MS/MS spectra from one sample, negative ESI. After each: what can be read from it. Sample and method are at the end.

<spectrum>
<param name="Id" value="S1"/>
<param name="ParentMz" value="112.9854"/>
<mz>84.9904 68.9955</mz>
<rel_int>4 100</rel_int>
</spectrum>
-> Likely Trifluoroacetic acid, O=C(O)C(F)(F)F (C2HF3O2, [M-H]-). Class: Carboxylic acids and derivatives. (p = 0.81). Observed at 329 s. Energy setting: 35.
Assigned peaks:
68.9955 = CF3- (CO2 lost)
Possible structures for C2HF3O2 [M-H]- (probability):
Trifluoroacetic acid, O=C(O)C(F)(F)F (81%)
something else (19%)

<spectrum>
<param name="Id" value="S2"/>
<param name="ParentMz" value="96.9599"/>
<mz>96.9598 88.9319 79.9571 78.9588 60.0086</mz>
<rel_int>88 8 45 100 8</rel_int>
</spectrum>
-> Reads as inorganic or metal-containing ion. (p = 0.65) The spectrum may be mixed. Observed at 330 s. Energy setting: 35.

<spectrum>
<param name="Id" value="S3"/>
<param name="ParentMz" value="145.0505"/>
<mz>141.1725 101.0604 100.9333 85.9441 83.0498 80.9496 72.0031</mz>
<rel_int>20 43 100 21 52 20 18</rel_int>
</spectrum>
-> Composition C6H9O4-; not identified further. Much of the strong signal is not assigned to this ion. Observed at 330 s. Energy setting: 35.

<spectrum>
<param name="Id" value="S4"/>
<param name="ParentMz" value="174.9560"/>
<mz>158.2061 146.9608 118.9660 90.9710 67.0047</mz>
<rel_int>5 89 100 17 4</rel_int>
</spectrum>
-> Reads as calcium adduct ion (CaC3H3O6-). (p = 0.89). Observed at 331 s. Energy setting: 35.

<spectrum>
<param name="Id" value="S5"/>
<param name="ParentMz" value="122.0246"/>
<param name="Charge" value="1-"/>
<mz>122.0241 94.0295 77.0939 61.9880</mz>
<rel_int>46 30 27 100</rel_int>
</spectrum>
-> Tentative composition C6H4NO2-. This scan alone may not settle the call. Much of the strong signal is not assigned to this ion. Observed at 331 s. Energy setting: 35.

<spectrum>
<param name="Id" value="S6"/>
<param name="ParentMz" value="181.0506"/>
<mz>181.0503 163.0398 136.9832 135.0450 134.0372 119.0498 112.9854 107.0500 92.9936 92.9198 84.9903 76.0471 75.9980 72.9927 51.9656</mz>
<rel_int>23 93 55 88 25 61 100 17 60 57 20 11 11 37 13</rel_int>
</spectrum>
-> Composition C9H9O4-; not identified further. Observed at 332 s. Energy setting: 35.

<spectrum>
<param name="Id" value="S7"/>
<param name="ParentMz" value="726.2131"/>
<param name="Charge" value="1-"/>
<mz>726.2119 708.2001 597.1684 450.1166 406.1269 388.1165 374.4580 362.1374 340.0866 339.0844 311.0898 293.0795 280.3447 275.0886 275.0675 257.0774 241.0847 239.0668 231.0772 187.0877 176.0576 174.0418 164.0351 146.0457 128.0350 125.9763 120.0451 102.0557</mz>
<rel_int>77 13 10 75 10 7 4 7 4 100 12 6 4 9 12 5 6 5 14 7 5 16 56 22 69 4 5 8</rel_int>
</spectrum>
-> Tentatively Nc1nc2ncc(CN(C=O)c3ccc(C(=O)NC(CCC(=O)NC(CCC(=O)NC(CCC(=O)O)C(=O)O)C(=O)O)C(=O)O)cc3)nc2c(=O)[nH]1 (C30H33N9O13, [M-H]-). Class: Carboxylic acids and derivatives. (p = 0.53). Observed at 333 s. Energy setting: 35.
Assigned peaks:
102.0557 = C4H8NO2-
120.0451 = C7H6NO-
128.0350 = C5H6NO3-
146.0457 = C5H8NO4-
164.0351 = C8H6NO3-
174.0418 = C7H4N5O-
176.0576 = C7H6N5O-
187.0877 = C11H11N2O-
231.0772 = C12H11N2O3-
239.0668 = C10H11N2O5-
241.0847 = C11H9N6O-
257.0774 = C10H13N2O6-
293.0795 = C14H9N6O2-
311.0898 = C14H11N6O3-
339.0844 = C15H11N6O4-
362.1374 = C18H16N7O2-
388.1165 = C19H14N7O3-
406.1269 = C19H16N7O4-
450.1166 = C20H16N7O6-
597.1684 = C25H25N8O10-
708.2001 = C30H30N9O12- (H2O lost)
726.2119 = C30H32N9O13- precursor
Possible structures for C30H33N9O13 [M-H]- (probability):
Nc1nc2ncc(CN(C=O)c3ccc(C(=O)NC(CCC(=O)NC(CCC(=O)NC(CCC(=O)O)C(=O)O)C(=O)O)C(=O)O)cc3)nc2c(=O)[nH]1 (53%)
something else (47%)

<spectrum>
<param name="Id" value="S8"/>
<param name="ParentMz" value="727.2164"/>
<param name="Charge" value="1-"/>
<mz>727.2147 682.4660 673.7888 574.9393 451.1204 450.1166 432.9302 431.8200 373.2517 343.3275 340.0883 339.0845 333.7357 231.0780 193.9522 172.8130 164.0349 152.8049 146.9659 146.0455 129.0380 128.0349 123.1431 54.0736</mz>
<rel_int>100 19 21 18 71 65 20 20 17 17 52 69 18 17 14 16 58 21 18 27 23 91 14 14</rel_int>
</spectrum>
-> C30H32N9O13-; most likely C30H33N9O13 as [M-H]-. No structure assigned. Class: Carboxylic acids and derivatives. What was isolated is the M+1 isotope of that ion. (p = 0.87). Observed at 333 s. Energy setting: 35.

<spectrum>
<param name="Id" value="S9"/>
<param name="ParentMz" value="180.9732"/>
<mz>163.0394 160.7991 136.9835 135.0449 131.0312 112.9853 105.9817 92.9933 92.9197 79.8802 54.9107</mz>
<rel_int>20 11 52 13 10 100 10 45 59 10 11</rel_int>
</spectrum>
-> Reads as inorganic or metal-containing ion. (p = 0.80) The spectrum may be mixed. Observed at 335 s. Energy setting: 35.

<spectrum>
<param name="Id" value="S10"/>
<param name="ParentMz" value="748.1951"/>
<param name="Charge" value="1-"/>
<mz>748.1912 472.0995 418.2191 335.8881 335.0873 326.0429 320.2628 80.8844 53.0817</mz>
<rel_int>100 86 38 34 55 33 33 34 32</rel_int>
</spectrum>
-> C30H31N9NaO13-; most likely C30H33N9O13 as [M+Na-2H]-. No structure assigned. Class: Carboxylic acids and derivatives. Another ion of the same compound would help confirm this. (p = 0.85). Observed at 335 s. Energy setting: 35.

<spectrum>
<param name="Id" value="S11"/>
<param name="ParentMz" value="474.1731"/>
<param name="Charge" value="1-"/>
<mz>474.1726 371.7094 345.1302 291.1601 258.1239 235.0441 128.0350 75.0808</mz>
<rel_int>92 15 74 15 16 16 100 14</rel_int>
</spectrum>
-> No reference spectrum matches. Candidate ion formulas, none certain: C19H28N3O11-, score 0.36. Mass differences fit C5H7NO3 to 345.1302. Observed at 335 s. Energy setting: 35.

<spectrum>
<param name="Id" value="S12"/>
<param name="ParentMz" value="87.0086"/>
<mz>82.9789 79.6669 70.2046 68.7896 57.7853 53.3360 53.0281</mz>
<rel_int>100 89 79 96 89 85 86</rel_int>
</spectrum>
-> Composition C3H3O3-; not identified further. Possibly formed in the source. Much of the strong signal is not assigned to this ion. Observed at 336 s. Energy setting: 35.

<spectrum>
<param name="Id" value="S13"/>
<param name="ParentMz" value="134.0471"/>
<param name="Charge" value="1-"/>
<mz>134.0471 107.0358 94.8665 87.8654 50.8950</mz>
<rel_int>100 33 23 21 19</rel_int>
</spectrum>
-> Tentative composition C5H4N5-. Observed at 337 s. Energy setting: 35.

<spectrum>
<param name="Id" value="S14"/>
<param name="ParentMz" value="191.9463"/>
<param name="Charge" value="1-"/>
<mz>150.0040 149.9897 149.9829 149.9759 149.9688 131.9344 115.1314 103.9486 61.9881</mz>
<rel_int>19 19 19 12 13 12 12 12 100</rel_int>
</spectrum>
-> Reads as inorganic or metal-containing ion. This scan alone may not settle the call. (p = 0.78). Observed at 338 s. Energy setting: 35.

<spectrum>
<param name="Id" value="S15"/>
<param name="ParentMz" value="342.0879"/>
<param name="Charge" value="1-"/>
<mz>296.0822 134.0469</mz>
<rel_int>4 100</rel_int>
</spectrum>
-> Likely 5'-methylthioadenosine, CSCC1OC(n2cnc3c(N)ncnc32)C(O)C1O (C11H15N5O3S, [M+HCOO]-). (p = 0.82). Observed at 338 s. Energy setting: 35.
Assigned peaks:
134.0469 = C5H4N5- deprotonated adenine
296.0822 = C11H14N5O3S- (CH2O2 lost)
Possible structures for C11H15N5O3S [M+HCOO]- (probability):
5'-methylthioadenosine, CSCC1OC(n2cnc3c(N)ncnc32)C(O)C1O (82%)
something else (18%)

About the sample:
Organism: Vibrio cholerae
Mass spectrometer: Thermo Fusion Orbitrap
Material: bacterial cells
Method: rp neg
Strain: N16961 background
Study: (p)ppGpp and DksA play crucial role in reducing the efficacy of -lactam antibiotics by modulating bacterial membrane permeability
